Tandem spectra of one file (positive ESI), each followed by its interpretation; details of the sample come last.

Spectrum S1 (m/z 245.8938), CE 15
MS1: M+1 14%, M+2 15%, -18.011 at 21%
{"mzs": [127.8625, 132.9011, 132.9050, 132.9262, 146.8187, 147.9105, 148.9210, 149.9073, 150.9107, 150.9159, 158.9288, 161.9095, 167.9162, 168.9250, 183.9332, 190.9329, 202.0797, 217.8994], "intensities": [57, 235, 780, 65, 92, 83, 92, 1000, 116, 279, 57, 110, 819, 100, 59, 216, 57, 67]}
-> Reads as inorganic or metal-containing ion. A better scan would help confirm this. (p = 0.78). Observed at 864 s.

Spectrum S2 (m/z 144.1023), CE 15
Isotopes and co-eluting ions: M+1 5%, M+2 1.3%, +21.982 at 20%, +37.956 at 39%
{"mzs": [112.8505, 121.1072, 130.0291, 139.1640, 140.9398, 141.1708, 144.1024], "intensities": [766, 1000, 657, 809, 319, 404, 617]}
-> Tentative composition C7H14NO2+. A better scan would help confirm this. Some main peaks are unassigned, so the spectrum may be mixed. Observed at 867 s.

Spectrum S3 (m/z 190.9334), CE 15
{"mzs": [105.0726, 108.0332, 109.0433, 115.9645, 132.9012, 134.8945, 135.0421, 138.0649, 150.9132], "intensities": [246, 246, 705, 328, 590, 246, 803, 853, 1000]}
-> Reads as inorganic or metal-containing ion. A better scan would help confirm this. (p = 0.78). Observed at 872 s.

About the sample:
Mass spectrometer: Waters SYNAPT G2-S
